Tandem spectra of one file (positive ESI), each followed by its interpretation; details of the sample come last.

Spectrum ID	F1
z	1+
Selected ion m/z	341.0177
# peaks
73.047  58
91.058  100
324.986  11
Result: Likely metal adduct ion. Retention time: 15.1 min.

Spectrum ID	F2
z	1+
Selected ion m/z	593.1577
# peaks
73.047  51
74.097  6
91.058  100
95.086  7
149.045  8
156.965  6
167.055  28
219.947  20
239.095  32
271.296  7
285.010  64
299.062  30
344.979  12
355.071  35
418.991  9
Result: Likely siloxane background ion. Retention time: 15.1 min.

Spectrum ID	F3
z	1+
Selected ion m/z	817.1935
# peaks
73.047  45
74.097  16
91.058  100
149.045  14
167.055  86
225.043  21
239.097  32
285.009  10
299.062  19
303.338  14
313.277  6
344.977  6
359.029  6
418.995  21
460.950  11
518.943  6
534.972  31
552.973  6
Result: Likely siloxane background ion. Retention time: 13.8 min.

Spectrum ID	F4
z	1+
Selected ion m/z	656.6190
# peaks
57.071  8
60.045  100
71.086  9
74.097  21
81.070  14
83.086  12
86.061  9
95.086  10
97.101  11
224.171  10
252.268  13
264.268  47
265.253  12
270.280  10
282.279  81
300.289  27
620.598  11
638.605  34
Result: Likely formula C40H81NO5 ([M+H]+, ion C40H82NO5+). Retention time: 14.5 min.

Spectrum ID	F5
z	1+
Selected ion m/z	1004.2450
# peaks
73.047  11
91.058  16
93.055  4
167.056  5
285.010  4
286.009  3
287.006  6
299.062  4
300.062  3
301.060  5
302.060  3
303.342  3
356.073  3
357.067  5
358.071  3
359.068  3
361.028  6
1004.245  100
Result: Low-mass fragments fit 93.055 C3H9O3+. No confident formula. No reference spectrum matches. Retention time: 14.7 min.

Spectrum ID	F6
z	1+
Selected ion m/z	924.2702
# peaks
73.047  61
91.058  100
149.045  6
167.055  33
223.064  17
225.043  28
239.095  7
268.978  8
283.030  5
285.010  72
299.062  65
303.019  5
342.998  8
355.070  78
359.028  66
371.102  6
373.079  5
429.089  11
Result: Likely siloxane background ion. Retention time: 13.5 min.

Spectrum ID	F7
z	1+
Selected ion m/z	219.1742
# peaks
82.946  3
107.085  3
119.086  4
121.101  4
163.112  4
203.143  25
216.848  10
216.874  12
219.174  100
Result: Likely formula C15H22O ([M+H]+, ion C15H23O+). Class: Prenol lipids. Retention time: 14.9 min.
Peak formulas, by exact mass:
219.174 C15H23O+ precursor
203.143 C14H19O+ (CH4 lost)
163.112 C11H15O+ (C4H8 lost)
121.101 C9H13+ (C6H10O lost)
119.086 C9H11+
107.085 C8H11+
Ranked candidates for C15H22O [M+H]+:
Turmerone, CC(C)=CC(=O)CC(C)C1=CCC(C)=CC1, p=0.18
CC=CC1CC=C2C(CCC(C)C2C=O)C1, p=0.04
not listed, p=0.78

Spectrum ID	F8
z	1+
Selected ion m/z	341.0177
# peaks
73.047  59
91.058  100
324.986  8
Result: Likely metal adduct ion. Retention time: 14.4 min.

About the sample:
Mass spectrometer: Q Exactive HF
Sample metadata: method: C18 reverse phase, positive ESI, Q Exactive HF; run type: blank
Project: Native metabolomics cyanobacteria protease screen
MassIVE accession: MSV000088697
